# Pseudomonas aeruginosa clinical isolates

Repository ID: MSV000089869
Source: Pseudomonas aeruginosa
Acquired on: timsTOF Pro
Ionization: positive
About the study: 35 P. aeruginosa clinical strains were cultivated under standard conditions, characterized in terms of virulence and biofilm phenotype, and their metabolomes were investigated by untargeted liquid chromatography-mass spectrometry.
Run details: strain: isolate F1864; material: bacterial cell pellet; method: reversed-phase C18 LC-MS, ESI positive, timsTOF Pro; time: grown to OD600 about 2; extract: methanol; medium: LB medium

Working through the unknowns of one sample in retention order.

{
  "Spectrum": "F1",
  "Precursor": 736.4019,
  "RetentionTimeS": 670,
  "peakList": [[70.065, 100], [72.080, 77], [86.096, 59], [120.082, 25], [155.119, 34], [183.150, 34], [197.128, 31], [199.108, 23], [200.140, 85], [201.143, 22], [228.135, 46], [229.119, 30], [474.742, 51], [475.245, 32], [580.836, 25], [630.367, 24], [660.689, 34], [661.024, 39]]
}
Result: By mass alone: 155.119 C8H15N2O+, 86.096 C5H12N+, 72.080 C4H10N+, 70.065 C4H8N+.

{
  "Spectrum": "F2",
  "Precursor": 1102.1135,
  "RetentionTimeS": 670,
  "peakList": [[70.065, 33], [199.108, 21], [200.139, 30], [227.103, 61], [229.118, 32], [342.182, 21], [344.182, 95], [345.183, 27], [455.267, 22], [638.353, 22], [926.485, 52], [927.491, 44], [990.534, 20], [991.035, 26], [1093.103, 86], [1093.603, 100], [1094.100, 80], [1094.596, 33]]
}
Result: By mass alone: 70.065 C4H8N+.

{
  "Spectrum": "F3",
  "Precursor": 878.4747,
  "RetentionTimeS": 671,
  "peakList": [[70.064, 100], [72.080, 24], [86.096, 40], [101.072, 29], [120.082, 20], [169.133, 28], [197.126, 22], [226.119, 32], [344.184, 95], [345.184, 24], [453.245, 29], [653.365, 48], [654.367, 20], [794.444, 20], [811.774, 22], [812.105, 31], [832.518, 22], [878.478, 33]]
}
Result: Best ion formula, uncertain: C44H64N9O10+. The call may need more than this one scan. Confidence 0.53.
Peaks: 86.096 = C5H12N+ | 101.072 = C4H9N2O+ | 120.082 = C8H10N+ | 169.133 = C9H17N2O+ | 226.119 = C10H16N3O3+ | 794.444 = C41H60N7O9+ | 878.478 = C44H64N9O10+ precursor

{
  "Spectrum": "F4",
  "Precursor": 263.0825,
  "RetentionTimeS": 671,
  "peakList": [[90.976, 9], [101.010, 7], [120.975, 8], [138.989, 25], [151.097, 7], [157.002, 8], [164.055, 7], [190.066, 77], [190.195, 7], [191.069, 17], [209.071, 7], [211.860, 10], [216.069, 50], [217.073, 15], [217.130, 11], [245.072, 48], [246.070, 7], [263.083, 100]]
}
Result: Likely formula C16H10N2O2 ([M+H]+, ion C16H11N2O2+). This scan alone may not settle the call. Confidence 0.83.
Peaks: 190.066 = C14H8N+ | 209.071 = C13H9N2O+ | 216.069 = C15H8N2+• | 245.072 = C16H9N2O+ | 263.083 = C16H11N2O2+ precursor

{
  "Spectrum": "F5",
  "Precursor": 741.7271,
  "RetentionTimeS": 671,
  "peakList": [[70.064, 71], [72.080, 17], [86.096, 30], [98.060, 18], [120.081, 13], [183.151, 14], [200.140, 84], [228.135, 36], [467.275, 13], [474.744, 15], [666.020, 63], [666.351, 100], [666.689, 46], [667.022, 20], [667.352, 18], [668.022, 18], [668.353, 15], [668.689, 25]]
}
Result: By mass alone: 120.081 C8H10N+, 86.096 C5H12N+, 72.080 C4H10N+.

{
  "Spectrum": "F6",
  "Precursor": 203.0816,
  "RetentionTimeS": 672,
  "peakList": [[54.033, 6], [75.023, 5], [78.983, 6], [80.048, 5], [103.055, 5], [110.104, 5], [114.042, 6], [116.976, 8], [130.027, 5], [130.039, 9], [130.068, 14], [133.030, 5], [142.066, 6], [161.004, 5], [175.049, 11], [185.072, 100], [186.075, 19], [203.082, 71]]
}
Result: [M+H]+ of C11H10N2O2; best candidate, uncertain: Vasicinone, O=c1c2ccccc2nc2n1CCC2O. Confidence 0.57.
Structure candidates for C11H10N2O2 [M+H]+, most likely first: 0.57 Vasicinone, O=c1c2ccccc2nc2n1CCC2O | 0.43 something else
Peaks: 54.033 = C3H4N+ | 142.066 = C10H8N+ | 185.072 = C11H9N2O+ | 203.082 = C11H11N2O2+ precursor

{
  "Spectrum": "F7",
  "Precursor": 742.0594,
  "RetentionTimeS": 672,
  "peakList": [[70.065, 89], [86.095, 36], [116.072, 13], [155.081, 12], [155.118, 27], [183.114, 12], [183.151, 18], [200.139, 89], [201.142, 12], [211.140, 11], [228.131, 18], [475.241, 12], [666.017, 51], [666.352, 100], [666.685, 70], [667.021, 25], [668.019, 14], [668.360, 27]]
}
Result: By mass alone: 70.065 C4H8N+.

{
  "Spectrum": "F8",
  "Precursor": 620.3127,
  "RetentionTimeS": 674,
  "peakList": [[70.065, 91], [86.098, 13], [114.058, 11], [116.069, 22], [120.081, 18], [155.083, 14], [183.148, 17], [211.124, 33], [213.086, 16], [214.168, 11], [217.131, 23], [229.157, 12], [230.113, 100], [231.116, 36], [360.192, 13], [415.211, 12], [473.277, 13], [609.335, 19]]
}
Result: By mass alone: 120.081 C8H10N+, 70.065 C4H8N+.

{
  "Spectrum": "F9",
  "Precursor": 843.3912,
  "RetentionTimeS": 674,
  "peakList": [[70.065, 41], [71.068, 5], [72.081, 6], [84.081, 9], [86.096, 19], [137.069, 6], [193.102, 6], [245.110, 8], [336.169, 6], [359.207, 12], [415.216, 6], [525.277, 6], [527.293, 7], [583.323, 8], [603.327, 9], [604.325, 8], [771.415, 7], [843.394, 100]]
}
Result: By mass alone: 84.081 C5H10N+, 72.081 C4H10N+, 70.065 C4H8N+.

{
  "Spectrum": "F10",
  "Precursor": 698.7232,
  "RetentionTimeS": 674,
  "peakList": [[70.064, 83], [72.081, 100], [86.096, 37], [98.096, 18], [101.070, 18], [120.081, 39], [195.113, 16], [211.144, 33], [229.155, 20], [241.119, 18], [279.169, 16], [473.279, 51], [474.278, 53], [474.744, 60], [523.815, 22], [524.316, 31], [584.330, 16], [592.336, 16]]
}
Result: By mass alone: 120.081 C8H10N+, 98.096 C6H12N+, 86.096 C5H12N+, 72.081 C4H10N+.

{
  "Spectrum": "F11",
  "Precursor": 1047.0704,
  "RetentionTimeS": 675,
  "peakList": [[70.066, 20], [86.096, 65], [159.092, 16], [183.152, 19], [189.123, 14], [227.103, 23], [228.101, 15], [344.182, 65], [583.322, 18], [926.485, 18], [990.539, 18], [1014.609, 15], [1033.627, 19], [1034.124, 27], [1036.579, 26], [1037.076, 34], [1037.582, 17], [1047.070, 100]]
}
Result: By mass alone: 159.092 C10H11N2+, 86.096 C5H12N+.

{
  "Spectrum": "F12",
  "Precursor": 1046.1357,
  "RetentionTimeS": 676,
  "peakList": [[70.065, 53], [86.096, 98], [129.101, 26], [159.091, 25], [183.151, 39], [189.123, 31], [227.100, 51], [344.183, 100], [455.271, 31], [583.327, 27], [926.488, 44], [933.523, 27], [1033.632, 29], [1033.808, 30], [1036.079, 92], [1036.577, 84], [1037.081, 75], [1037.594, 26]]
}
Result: By mass alone: 70.065 C4H8N+.

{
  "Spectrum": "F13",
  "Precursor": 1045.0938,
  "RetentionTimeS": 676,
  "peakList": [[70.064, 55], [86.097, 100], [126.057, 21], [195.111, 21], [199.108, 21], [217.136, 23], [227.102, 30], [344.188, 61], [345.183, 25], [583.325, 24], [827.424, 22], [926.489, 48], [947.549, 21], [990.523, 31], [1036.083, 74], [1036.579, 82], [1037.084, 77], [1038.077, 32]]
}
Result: By mass alone: 86.097 C5H12N+.

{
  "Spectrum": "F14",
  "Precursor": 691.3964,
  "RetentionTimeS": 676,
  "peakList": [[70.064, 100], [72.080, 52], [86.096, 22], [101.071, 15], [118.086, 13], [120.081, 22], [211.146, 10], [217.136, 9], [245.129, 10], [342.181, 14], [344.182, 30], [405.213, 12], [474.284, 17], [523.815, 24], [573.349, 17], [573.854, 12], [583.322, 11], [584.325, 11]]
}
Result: By mass alone: 120.081 C8H10N+, 118.086 C5H12NO2+, 101.071 C4H9N2O+, 70.064 C4H8N+.

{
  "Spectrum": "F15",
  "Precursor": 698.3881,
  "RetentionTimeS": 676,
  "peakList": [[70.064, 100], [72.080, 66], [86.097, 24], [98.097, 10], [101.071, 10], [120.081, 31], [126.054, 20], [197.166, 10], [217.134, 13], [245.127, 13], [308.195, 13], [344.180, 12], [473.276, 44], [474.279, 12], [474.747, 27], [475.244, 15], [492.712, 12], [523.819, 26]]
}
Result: Best ion formula, uncertain: C35H52N7O8+. Confidence 0.58.
Peaks: 70.064 = C4H8N+ | 72.080 = C4H10N+ | 86.097 = C5H12N+ | 98.097 = C6H12N+ | 101.071 = C4H9N2O+ | 120.081 = C8H10N+ | 217.134 = C13H17N2O+ | 344.180 = C13H24N6O5+• | 473.276 = C25H37N4O5+
